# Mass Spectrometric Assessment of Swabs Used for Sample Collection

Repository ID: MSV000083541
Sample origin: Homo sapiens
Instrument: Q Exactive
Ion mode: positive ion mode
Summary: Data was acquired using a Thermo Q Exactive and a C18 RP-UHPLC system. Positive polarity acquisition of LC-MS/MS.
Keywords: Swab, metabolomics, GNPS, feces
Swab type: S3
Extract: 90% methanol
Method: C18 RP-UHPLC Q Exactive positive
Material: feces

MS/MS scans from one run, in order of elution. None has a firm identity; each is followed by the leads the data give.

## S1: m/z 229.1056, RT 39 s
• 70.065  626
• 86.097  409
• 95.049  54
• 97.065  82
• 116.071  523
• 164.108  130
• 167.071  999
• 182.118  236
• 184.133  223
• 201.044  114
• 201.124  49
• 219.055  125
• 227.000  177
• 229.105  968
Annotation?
Low-mass fragments fit 164.108 C10H14NO+, 97.065 C6H9O+, 95.049 C6H7O+, 86.097 C5H12N+, 70.065 C4H8N+.

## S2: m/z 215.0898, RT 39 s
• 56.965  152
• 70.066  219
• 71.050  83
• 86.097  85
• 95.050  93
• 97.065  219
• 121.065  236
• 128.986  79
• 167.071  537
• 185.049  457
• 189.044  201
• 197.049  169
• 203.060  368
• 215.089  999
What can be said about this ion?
Low-mass fragments fit 121.065 C8H9O+, 97.065 C6H9O+, 71.050 C4H7O+, 70.066 C4H8N+.

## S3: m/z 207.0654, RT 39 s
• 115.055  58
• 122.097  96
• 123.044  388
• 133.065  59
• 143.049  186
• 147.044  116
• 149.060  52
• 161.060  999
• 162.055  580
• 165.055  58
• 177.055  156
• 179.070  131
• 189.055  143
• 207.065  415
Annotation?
Ion C11H11O4+, likely [M+H]+ of C11H10O4; structure open.
Peaks: m/z 207.065 C11H11O4+ (precursor) | m/z 189.055 C11H9O3+ (H2O lost) | m/z 179.070 C10H11O3+ (CO lost) | m/z 177.055 C10H9O3+ (CH2O lost) | m/z 165.055 C9H9O3+ (C2H2O lost) | m/z 161.060 C10H9O2+ (CH2O2 lost) | m/z 149.060 C9H9O2+ (C2H2O2 lost) | m/z 147.044 C9H7O2+ (C2H4O2 lost) | m/z 143.049 C10H7O+ (CH2O2 + H2O lost) | m/z 133.065 C9H9O+ (C2H2O3 lost) | m/z 123.044 C7H7O2+ (C4H4O2 lost) | m/z 115.055 C9H7+ (C2H4O4 lost)

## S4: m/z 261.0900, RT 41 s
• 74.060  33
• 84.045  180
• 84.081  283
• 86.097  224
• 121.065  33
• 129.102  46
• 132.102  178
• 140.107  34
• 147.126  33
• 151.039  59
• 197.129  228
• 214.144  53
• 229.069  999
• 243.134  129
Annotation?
Tentative composition C10H17N2O4S+. The call may need more than this one scan.

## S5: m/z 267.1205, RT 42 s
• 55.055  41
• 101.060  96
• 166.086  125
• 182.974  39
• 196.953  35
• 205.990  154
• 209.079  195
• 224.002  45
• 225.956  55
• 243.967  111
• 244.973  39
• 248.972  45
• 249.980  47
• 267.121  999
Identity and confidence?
Low-mass fragments fit 101.060 C5H9O2+, 55.055 C4H7+.

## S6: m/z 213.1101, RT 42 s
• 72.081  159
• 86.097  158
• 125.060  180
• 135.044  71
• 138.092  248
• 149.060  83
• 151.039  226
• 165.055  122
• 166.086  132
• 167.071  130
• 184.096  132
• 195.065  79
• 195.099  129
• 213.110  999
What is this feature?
Precursor loses H2O to 195.099. Low-mass fragments fit 138.092 C8H12NO+, 72.081 C4H10N+.

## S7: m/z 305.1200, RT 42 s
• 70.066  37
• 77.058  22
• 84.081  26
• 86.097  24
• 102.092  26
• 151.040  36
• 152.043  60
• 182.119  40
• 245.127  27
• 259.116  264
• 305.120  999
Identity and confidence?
Precursor loses CH2O2 to 259.116. Low-mass fragments fit 102.092 C5H12NO+, 86.097 C5H12N+, 84.081 C5H10N+, 70.066 C4H8N+.

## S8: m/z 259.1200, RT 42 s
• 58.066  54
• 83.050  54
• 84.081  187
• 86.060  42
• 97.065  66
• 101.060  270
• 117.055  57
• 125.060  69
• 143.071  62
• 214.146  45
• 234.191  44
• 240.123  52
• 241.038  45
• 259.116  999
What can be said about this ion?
Low-mass fragments fit 143.071 C7H11O3+, 125.060 C7H9O2+, 117.055 C5H9O3+, 101.060 C5H9O2+, 97.065 C6H9O+, 86.060 C4H8NO+, 84.081 C5H10N+, 83.050 C5H7O+, 58.066 C3H8N+.

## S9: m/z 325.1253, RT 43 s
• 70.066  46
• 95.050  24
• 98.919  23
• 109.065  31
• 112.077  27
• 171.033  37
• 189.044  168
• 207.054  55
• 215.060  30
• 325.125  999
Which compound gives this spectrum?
Low-mass fragments fit 109.065 C7H9O+, 95.050 C6H7O+, 70.066 C4H8N+.

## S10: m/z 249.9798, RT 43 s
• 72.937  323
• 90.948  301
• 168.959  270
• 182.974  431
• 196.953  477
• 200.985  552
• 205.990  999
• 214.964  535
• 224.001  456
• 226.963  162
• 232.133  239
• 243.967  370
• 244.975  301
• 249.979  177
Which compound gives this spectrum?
Likely inorganic or metal-containing ion.

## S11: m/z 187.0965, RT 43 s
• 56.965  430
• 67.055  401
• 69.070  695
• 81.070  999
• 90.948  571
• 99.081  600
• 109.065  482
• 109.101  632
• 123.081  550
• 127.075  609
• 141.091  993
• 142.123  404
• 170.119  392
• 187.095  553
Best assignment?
Precursor loses CH2O2 to 141.091, C2H4O2 to 127.075, CH2O2 + H2O to 123.081. Low-mass fragments fit 141.091 C8H13O2+, 127.075 C7H11O2+, 123.081 C8H11O+, 109.101 C8H13+, 109.065 C7H9O+, 99.081 C6H11O+, 81.070 C6H9+, 69.070 C5H9+, 67.055 C5H7+.

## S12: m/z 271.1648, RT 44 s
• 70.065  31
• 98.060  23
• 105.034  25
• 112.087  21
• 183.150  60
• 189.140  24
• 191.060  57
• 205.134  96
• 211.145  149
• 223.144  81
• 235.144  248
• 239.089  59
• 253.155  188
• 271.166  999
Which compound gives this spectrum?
Tentative composition C13H23N2O4+.
Peaks: m/z 271.166 C13H23N2O4+ (precursor) | m/z 253.155 C13H21N2O3+ (H2O lost) | m/z 235.144 C13H19N2O2+ (2 H2O lost) | m/z 223.144 C12H19N2O2+ (CH4O2 lost) | m/z 205.134 C12H17N2O+ (CH6O3 lost) | m/z 183.150 C10H19N2O+ (C3H4O3 lost) | m/z 105.034 C7H5O+ | m/z 98.060 C5H8NO+ | m/z 70.065 C4H8N+

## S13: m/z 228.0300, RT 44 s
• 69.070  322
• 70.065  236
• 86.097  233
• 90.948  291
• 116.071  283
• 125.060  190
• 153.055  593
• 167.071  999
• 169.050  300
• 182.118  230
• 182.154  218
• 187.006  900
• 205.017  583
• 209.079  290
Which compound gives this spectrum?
Reads as iron adduct ion (FeC8H14NO3+).

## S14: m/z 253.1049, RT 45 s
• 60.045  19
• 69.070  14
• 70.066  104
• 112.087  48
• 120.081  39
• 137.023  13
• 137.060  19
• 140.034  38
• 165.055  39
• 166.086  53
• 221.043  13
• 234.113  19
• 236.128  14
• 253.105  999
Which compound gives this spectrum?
Precursor loses C2H8NO4P to 112.087. Low-mass fragments fit 120.081 C8H10N+, 112.087 C5H10N3+, 70.066 C4H8N+, 69.070 C5H9+, 60.045 C2H6NO+.

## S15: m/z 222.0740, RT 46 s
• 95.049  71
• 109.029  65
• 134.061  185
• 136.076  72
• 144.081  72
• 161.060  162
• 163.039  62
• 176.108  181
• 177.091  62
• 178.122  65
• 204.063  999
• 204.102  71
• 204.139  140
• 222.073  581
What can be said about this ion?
Precursor loses H2O to 204.063. Low-mass fragments fit 136.076 C8H10NO+, 109.029 C6H5O2+, 95.049 C6H7O+. Tentative formulas, best first: C9H13NNaO4+ (50% of fragment height).

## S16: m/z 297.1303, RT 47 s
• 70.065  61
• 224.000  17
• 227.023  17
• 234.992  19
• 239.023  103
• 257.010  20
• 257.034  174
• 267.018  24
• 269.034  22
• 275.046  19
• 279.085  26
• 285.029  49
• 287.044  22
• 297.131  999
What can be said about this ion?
Low-mass fragments fit 70.065 C4H8N+.

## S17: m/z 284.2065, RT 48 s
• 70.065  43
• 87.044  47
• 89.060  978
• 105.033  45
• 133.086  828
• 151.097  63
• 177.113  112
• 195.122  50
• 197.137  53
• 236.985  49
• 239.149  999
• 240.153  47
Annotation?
[M+NH4]+ of C12H26O6; best candidate, uncertain: 3,6,9,12,15-Pentaoxaheptadecan-1-ol, CCOCCOCCOCCOCCOCCO. Likely class: Organooxygen compounds.
Peaks: m/z 239.149 C10H23O6+ (C2H7N lost) | m/z 195.122 C8H19O5+ (C4H11NO lost) | m/z 151.097 C6H15O4+ | m/z 105.033 C7H5O+ | m/z 89.060 C4H9O2+ | m/z 87.044 C4H7O2+
Chance of each structure for C12H26O6 [M+NH4]+: 3,6,9,12,15-Pentaoxaheptadecan-1-ol, CCOCCOCCOCCOCCOCCO (0.54) | none of these (0.46)

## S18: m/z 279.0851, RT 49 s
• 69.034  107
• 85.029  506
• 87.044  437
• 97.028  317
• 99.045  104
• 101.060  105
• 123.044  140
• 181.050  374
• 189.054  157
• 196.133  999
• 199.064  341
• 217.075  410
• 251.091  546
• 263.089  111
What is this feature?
Precursor loses CO to 251.091. Low-mass fragments fit 123.044 C7H7O2+, 101.060 C5H9O2+, 97.028 C5H5O2+, 87.044 C4H7O2+, 85.029 C4H5O2+, 69.034 C4H5O+.

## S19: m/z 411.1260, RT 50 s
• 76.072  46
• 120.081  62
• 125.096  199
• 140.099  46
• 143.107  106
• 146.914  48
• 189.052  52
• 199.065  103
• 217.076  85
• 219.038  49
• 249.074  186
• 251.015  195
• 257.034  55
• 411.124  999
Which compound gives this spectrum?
Precursor loses C6H10O5 to 249.074. Low-mass fragments fit 143.107 C8H15O2+, 120.081 C8H10N+.

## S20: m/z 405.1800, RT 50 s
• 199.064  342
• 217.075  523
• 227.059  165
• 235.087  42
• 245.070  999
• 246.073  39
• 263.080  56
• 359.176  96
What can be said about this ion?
Tentative formulas, best first: C15H35O8P2+ (80% of fragment height); C16H29N4O6S+ (87% of fragment height); C20H31NaO5P+ (80% of fragment height).

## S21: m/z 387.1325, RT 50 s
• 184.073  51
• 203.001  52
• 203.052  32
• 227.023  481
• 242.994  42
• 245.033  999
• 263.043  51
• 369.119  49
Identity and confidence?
Tentative formulas, best first: C15H23N4O6S+ (75% of fragment height).

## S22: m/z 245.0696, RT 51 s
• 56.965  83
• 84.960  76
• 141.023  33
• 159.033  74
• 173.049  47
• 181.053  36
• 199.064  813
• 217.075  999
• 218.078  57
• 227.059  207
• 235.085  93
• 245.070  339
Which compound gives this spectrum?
Likely metal adduct ion.

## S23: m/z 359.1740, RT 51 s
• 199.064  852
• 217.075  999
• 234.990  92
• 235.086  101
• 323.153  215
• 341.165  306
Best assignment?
Precursor loses H2O to 341.165, 2 H2O to 323.153. Tentative formulas, best first: C14H33O6P2+ (71% of fragment height); C15H27N4O4S+ (79% of fragment height). If right, neutral C14H32O6P2, [M+H]+. If C14H33O6P2+: main product ions: 341.165 C14H31O5P2+, 323.153 C14H29O4P2+, 235.086 C6H21O5P2+, 217.075 C6H19O4P2+, 199.064 C6H17O3P2+.

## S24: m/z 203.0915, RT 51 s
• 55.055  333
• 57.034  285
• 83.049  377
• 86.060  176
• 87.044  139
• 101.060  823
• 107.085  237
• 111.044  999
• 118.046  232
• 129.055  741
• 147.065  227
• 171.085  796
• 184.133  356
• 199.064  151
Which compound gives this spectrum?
Precursor loses C6H10O4 to 57.034. Low-mass fragments fit 129.055 C6H9O3+, 111.044 C6H7O2+, 101.060 C5H9O2+, 87.044 C4H7O2+, 86.060 C4H8NO+, 83.049 C5H7O+, 57.034 C3H5O+, 55.055 C4H7+.

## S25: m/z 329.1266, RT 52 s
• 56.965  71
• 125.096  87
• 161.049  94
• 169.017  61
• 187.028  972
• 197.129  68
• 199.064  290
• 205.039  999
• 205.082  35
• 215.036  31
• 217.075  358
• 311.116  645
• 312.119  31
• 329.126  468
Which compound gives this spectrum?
Precursor loses H2O to 311.116.

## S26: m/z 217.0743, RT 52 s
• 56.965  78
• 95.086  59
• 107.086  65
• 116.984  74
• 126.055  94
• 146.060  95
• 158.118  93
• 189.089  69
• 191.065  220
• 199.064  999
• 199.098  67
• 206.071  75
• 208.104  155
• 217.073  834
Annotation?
Precursor loses H2O to 199.064. Low-mass fragments fit 126.055 C6H8NO2+, 107.086 C8H11+, 95.086 C7H11+.

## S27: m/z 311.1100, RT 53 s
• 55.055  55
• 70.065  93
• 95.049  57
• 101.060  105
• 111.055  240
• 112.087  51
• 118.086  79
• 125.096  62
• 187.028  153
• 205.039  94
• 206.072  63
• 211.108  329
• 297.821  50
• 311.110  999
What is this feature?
Low-mass fragments fit 118.086 C5H12NO2+, 112.087 C5H10N3+, 111.055 C5H7N2O+, 101.060 C5H9O2+, 95.049 C6H7O+, 70.065 C4H8N+, 55.055 C4H7+.

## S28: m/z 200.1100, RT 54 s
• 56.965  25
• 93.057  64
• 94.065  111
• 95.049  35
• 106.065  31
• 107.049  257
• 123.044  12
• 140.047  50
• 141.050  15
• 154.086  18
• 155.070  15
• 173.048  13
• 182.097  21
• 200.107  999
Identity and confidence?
Tentative formulas, best first: C10H18NOS+ (51% of fragment height). If C10H18NOS+: peaks explained: 107.049 C7H7O+, 106.065 C7H8N+, 95.049 C6H7O+, 94.065 C6H8N+.

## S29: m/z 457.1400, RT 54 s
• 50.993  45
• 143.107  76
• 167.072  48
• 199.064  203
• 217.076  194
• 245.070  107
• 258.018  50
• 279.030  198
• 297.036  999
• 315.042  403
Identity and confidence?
Low-mass fragments fit 143.107 C8H15O2+. Tentative formulas, best first: C23H22FN2O7+ (95% of fragment height).
